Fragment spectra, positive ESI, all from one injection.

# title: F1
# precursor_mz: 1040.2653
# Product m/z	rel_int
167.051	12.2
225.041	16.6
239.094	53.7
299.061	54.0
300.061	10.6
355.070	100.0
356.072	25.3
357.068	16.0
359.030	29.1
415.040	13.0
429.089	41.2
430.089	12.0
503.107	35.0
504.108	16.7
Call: Reads as siloxane background ion. It comes off at 6.1 min.

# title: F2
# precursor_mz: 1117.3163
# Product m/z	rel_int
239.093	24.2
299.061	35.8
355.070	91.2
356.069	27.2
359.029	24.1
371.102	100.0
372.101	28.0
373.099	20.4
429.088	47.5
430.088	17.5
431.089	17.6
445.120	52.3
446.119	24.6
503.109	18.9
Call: Reads as siloxane background ion. This scan alone may not settle the call. It comes off at 6.1 min.

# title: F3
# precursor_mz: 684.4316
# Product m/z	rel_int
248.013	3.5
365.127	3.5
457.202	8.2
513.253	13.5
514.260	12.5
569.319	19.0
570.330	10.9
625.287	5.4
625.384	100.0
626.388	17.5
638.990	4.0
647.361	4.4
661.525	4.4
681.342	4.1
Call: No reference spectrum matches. Tentative formulas, best first: C36H62NO11+ (score 0.10, explains 75%). It comes off at 7.0 min.

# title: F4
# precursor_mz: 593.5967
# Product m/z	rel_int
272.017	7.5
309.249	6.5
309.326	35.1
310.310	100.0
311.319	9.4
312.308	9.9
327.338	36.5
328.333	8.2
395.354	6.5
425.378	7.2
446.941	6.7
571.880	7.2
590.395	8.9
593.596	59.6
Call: Ion formula probably C38H77N2O2+. It comes off at 7.1 min.
Chance of each structure for C38H76N2O2 [M+H]+: 47% CCCCCCCCCCCCCCCCCC(=O)NCCNC(=O)CCCCCCCCCCCCCCCCC; 53% none of these
Peaks: m/z 309.326 C20H41N2+; m/z 310.310 C20H40NO+; m/z 327.338 C20H43N2O+; m/z 593.596 C38H77N2O2+ precursor

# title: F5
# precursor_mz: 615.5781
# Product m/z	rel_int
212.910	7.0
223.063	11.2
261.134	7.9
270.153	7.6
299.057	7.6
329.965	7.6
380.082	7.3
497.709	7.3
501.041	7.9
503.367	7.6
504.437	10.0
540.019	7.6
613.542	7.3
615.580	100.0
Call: The ion is C38H76N2NaO2+. Another ion of the same compound would help confirm this. It comes off at 7.2 min.

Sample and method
Acquired on: maXis
Run type: blank
Study: DrugMetabolism
Tags: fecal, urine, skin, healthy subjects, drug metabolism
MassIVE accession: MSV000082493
